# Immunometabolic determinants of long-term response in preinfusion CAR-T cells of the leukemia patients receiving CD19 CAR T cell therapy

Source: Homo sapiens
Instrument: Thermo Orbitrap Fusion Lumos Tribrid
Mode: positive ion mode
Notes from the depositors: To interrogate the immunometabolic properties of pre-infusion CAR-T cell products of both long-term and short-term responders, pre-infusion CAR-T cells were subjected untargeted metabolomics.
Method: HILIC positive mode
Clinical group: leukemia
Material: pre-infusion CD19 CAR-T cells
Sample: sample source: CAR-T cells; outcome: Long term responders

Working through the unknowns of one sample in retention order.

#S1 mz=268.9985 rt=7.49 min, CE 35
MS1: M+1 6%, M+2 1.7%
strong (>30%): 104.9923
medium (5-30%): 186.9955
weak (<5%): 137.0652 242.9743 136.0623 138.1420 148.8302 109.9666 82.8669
Reads as salt cluster ion (C6H9O6Na4+).

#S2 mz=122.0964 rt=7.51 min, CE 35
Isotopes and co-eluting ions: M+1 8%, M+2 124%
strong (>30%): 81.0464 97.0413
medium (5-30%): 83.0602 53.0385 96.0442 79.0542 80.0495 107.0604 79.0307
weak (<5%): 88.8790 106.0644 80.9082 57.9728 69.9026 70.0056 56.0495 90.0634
Ion formula C8H12N+; adduct and structure open. This scan alone may not settle the call. Some main peaks are unassigned, so the spectrum may be mixed.

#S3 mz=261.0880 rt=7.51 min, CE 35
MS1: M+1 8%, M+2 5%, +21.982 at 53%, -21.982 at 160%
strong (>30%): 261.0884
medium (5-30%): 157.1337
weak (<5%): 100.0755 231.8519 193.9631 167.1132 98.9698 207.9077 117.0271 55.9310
C8H18N2O4S, seen as [M+Na]+; assigned to 4-(2-Hydroxyethyl)-1-piperazineethanesulfonic acid, O=S(=O)(O)CCN1CCN(CCO)CC1. Class: Diazinanes. This scan alone may not settle the call.
Fragment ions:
  m/z 261.0884 precursor
  m/z 157.1337 C8H17N2O+
  m/z 100.0755 C5H10NO+
  m/z 98.9698 CNaO4+
Chance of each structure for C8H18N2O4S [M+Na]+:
  4-(2-Hydroxyethyl)-1-piperazineethanesulfonic acid, O=S(=O)(O)CCN1CCN(CCO)CC1, p=0.91
  not listed, p=0.09

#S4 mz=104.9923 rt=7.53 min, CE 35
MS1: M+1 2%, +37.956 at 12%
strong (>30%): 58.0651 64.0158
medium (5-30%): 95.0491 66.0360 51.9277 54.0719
No formula scored well. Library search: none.

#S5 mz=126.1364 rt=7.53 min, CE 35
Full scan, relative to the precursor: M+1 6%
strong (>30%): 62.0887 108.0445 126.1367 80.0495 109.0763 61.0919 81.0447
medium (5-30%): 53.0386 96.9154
No formula scored well. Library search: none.

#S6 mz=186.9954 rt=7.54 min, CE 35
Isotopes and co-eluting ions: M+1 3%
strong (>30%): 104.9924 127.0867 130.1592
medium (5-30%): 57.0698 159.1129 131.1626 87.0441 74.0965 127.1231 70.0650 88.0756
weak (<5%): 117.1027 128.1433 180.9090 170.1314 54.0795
No formula scored well. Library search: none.

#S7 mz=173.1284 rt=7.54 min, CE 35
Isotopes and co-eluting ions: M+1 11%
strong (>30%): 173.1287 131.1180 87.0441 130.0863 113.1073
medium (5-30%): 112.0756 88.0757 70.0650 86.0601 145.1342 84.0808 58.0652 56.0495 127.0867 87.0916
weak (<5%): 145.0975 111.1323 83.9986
Tentatively 1-[4-(2-hydroxyethyl)piperazin-1-yl]ethanone, CC(=O)N1CCN(CCO)CC1 or a related isomer (C8H16N2O2, [M+H]+).
Fragment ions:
  m/z 173.1287 precursor
  m/z 145.1342 C7H17N2O+ (CO lost)
  m/z 145.0975 C6H13N2O2+ (C2H4 lost)
  m/z 131.1180 C6H15N2O+ (C2H2O lost)
  m/z 130.0863 C6H12NO2+ (C2H5N lost)
  m/z 127.0867 C6H11N2O+ (C2H6O lost)
  m/z 113.1073 C6H13N2+ (C2H4O2 lost)
  m/z 112.0756 C6H10NO+ (C2H7NO lost)
  m/z 88.0757 C4H10NO+ (C4H7NO lost)
  m/z 87.0916 C4H11N2+ (C4H6O2 lost)
  m/z 87.0441 C4H7O2+ (C4H10N2 lost)
  m/z 86.0601 C4H8NO+ (C4H9NO lost)
  m/z 84.0808 C5H10N+ (C3H7NO2 lost)
  m/z 70.0650 C4H8N+
  m/z 58.0652 C3H8N+
  m/z 56.0495 C3H6N+
Chance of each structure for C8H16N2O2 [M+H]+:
  1-[4-(2-hydroxyethyl)piperazin-1-yl]ethanone, CC(=O)N1CCN(CCO)CC1, p=0.40
  2-piperazin-1-ylethyl acetate, CC(=O)OCCN1CCNCC1, p=0.11
  not listed, p=0.49

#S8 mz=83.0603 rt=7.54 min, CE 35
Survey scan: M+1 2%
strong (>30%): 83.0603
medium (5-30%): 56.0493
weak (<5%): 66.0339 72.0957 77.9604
Likely formula C4H6N2 ([M+H]+, ion C4H7N2+).
Fragment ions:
  m/z 83.0603 precursor
  m/z 66.0339 C4H4N+ (NH3 lost)
  m/z 56.0493 C3H6N+ (HCN lost)
Chance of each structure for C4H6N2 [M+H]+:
  Fomepizole, Cc1cn[nH]c1, p=0.14
  1-Methylimidazole, Cn1ccnc1, p=0.04
  not listed, p=0.82
